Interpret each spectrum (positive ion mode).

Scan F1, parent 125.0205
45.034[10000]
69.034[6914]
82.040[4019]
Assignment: [M+Na]+ of C4H6O3; best candidate, uncertain: Acetoacetic acid, CC(=O)CC(=O)O. Another ion of the same compound would help confirm this. Eluted at 560 s.
Fragment ions: 45.034: C2H5O+ (C2HNaO2 lost)

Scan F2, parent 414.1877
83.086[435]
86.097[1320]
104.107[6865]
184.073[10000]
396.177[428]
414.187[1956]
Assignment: Tentatively the lipid LPC 8:1;O2 (C16H32NO9P, [M+H]+). Eluted at 570 s.
Fragment ions: 83.086: C6H11+ | 86.097: C5H12N+ | 104.107: C5H14NO+ | 184.073: C5H15NO4P+ | 396.177: C16H31NO8P+ (H2O lost) | 414.187: C16H33NO9P+ precursor

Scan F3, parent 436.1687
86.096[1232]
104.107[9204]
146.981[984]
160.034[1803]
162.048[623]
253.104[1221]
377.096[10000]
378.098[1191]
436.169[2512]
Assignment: Tentatively the lipid LPC 8:1;O2 (C16H32NO9P, [M+Na]+). Eluted at 578 s.
Fragment ions: 86.096: C5H12N+ | 104.107: C5H14NO+ | 146.981: C2H5NaO4P+ | 253.104: C11H18NaO5+ | 377.096: C13H23NaO9P+ (C3H9N lost) | 436.169: C16H32NNaO9P+ precursor

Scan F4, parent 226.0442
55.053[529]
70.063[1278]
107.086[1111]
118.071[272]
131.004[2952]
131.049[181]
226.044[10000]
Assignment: No confident formula. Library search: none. Eluted at 578 s.

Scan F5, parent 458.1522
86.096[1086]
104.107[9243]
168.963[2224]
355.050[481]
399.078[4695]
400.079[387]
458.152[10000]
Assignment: Precursor loses C3H9N to 399.078. Fragments with one fitting formula: 104.107 C5H14NO+, 86.096 C5H12N+. Commonly read as 104.107 (choline), though other structures fit. No confident formula. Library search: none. Eluted at 579 s.

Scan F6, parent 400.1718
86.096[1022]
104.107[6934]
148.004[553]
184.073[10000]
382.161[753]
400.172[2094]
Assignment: Tentatively the lipid LPC 7:1;O2 (C15H30NO9P, [M+H]+). Eluted at 582 s.
Fragment ions: 86.096: C5H12N+ | 104.107: C5H14NO+ | 184.073: C5H15NO4P+ | 382.161: C15H29NO8P+ (H2O lost) | 400.172: C15H31NO9P+ precursor

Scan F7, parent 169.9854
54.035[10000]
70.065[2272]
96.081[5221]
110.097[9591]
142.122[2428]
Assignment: No confident formula. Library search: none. Eluted at 585 s.

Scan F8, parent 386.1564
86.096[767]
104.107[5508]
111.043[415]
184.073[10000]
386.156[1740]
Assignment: Tentatively the lipid LPC 6:1;O2 (C14H28NO9P, [M+H]+). Eluted at 596 s.
Fragment ions: 86.096: C5H12N+ | 104.107: C5H14NO+ | 111.043: C6H7O2+ | 184.073: C5H15NO4P+ | 386.156: C14H29NO9P+ precursor

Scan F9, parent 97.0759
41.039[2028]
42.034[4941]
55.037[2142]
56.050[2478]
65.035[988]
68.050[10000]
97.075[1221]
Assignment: C5H9N2+; most likely C5H8N2 as [M+H]+. No structure assigned. Eluted at 601 s.
Fragment ions: 41.039: C3H5+ (C2H4N2 lost) | 42.034: C2H4N+ (C3H5N lost) | 56.050: C3H6N+ (C2H3N lost) | 68.050: C4H6N+ (CH3N lost) | 97.075: C5H9N2+ precursor

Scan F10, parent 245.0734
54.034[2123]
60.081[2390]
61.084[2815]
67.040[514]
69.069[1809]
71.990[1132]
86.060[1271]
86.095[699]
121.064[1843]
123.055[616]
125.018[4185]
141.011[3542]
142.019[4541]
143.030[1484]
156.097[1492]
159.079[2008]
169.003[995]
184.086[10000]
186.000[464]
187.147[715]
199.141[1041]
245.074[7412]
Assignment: Fragments with one fitting formula: 86.060 C4H8NO+, 60.081 C3H10N+, 54.034 C3H4N+. No confident formula. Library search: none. Eluted at 603 s.

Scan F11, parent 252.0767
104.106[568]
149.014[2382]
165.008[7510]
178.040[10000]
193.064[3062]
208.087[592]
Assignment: [M+Na]+ of C9H15N3O2S; best candidate, uncertain: Ergothioneine, C[N+](C)(C)C(Cc1cnc([S-])[nH]1)C(=O)O. Eluted at 608 s.
Chance of each structure for C9H15N3O2S [M+Na]+: Ergothioneine, C[N+](C)(C)C(Cc1cnc([S-])[nH]1)C(=O)O, p=51% | not listed, p=49%
Fragment ions: 104.106: C5H14NO+ | 149.014: C5H6N2NaS+ | 165.008: C5H6N2NaOS+ (C4H9NO lost) | 178.040: C6H9N3NaS+ (C3H6O2 lost) | 208.087: C8H15N3NaS+ (CO2 lost)

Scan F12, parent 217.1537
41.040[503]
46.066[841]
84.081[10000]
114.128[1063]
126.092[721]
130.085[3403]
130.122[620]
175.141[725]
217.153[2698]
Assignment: [M+H]+ of C10H20N2O3; best candidate, uncertain: N2-acetyl,N6,N6-dimethyllysine, CC(=O)NC(CCCCN(C)C)C(=O)O. Class: Carboxylic acids and derivatives. Eluted at 611 s.
Chance of each structure for C10H20N2O3 [M+H]+: N2-acetyl,N6,N6-dimethyllysine, CC(=O)NC(CCCCN(C)C)C(=O)O, p=68% | not listed, p=32%
Fragment ions: 46.066: C2H8N+ | 84.081: C5H10N+ | 114.128: C7H16N+ | 126.092: C7H12NO+ (C3H9NO2 lost) | 130.085: C6H12NO2+ (C4H9NO lost) | 130.122: C7H16NO+ (C3H5NO2 lost) | 217.153: C10H21N2O3+ precursor

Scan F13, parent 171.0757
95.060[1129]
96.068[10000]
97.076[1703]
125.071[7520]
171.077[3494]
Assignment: [M+H]+ of C7H10N2O3; best candidate, uncertain: 1-methyl-5-imidazolelactic acid, Cn1cncc1CC(O)C(=O)O. Eluted at 619 s.
Chance of each structure for C7H10N2O3 [M+H]+: 1-methyl-5-imidazolelactic acid, Cn1cncc1CC(O)C(=O)O, p=56% | 2-hydroxy-3-(1-methylimidazol-4-yl)propanoic acid, Cn1cnc(CC(O)C(=O)O)c1, p=7% | not listed, p=37%
Fragment ions: 95.060: C5H7N2+ (C2H4O3 lost) | 97.076: C5H9N2+ (C2H2O3 lost) | 125.071: C6H9N2O+ (CH2O2 lost) | 171.077: C7H11N2O3+ precursor

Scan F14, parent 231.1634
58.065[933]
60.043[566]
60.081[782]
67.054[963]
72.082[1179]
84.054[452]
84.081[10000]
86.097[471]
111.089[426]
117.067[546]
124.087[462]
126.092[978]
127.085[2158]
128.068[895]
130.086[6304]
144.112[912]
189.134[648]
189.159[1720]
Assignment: Fragments with one fitting formula: 84.081 C5H10N+, 72.082 C4H10N+, 67.054 C5H7+, 60.081 C3H10N+, 58.065 C3H8N+. Commonly read as 84.081 (lysine or pipecolate immonium), though other structures fit. No confident formula. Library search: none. Eluted at 622 s.

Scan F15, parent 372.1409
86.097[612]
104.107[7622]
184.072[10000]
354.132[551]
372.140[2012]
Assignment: C13H27NO9P+; most likely C13H26NO9P as [M+H]+. No structure assigned. Eluted at 625 s.
Fragment ions: 86.097: C5H12N+ | 104.107: C5H14NO+ | 184.072: C5H15NO4P+ | 354.132: C13H25NO8P+ (H2O lost) | 372.140: C13H27NO9P+ precursor

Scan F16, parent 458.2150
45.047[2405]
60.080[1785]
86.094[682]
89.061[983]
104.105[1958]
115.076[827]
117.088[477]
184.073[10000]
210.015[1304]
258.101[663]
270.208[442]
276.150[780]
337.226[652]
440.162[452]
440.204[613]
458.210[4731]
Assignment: Fragments with one fitting formula: 115.076 C6H11O2+, 60.080 C3H10N+. No confident formula. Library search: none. Eluted at 634 s.

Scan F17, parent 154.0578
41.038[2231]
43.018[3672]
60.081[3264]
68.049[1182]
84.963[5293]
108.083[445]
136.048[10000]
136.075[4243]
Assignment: Ion formula probably C4H9N3NaO2+. A better scan would help confirm this. Eluted at 640 s.
Chance of each structure for C4H9N3O2 [M+Na]+: Creatine, CN(CC(=O)O)C(=N)N, p=25% | not listed, p=75%
Fragment ions: 41.038: C3H5+ | 43.018: C2H3O+ | 68.049: C4H6N+ (H3N2NaO2 lost) | 136.048: C4H7N3NaO+ (H2O lost)

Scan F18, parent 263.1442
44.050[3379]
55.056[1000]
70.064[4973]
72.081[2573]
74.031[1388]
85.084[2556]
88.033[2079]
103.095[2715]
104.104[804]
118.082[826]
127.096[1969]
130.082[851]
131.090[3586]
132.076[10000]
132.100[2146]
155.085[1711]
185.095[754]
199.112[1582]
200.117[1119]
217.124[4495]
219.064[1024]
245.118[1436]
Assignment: Possibly a dimer of the ion at 132.076. Fragments with one fitting formula: 155.085 C12H11+, 72.081 C4H10N+, 44.050 C2H6N+. No confident formula. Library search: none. Eluted at 642 s.

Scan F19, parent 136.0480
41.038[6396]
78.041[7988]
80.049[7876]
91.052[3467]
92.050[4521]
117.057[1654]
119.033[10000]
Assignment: Ion formula probably C4H7N3NaO+. Another ion of the same compound would help confirm this. Some main peaks are unassigned, so the spectrum may be mixed. Eluted at 642 s.

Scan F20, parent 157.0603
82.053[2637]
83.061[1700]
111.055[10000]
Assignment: Likely O=C(O)C(O)Cc1c[nH]cn1 (C6H8N2O3, [M+H]+). Class: Azoles. Eluted at 650 s.
Chance of each structure for C6H8N2O3 [M+H]+: O=C(O)C(O)Cc1c[nH]cn1, p=80% | not listed, p=20%
Fragment ions: 83.061: C4H7N2+ (*Cc1c[nH]cn1) | 111.055: C5H7N2O+ (CH2O2 lost)

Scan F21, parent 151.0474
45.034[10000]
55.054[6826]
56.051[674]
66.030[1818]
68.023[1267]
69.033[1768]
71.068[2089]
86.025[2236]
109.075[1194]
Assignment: Fragments with one fitting formula: 86.025 C3H4NO2+, 55.054 C4H7+, 45.034 C2H5O+. No confident formula. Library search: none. Eluted at 655 s.

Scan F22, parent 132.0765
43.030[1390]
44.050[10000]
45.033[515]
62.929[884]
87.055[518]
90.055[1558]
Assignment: Likely Creatine, CN(CC(=O)O)C(=N)N (C4H9N3O2, [M+H]+). Eluted at 657 s.
Chance of each structure for C4H9N3O2 [M+H]+: Creatine, CN(CC(=O)O)C(=N)N, p=90% | not listed, p=10%
Fragment ions: 44.050: C2H6N+ (C2H4N2O2 lost) | 45.033: C2H5O+ (C2H5N3O lost) | 87.055: C3H7N2O+ (CH3NO lost) | 90.055: C3H8NO2+ (CH2N2 lost)

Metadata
Source: Homo sapiens
MS platform: 6545 Q-TOF LC/MS
Study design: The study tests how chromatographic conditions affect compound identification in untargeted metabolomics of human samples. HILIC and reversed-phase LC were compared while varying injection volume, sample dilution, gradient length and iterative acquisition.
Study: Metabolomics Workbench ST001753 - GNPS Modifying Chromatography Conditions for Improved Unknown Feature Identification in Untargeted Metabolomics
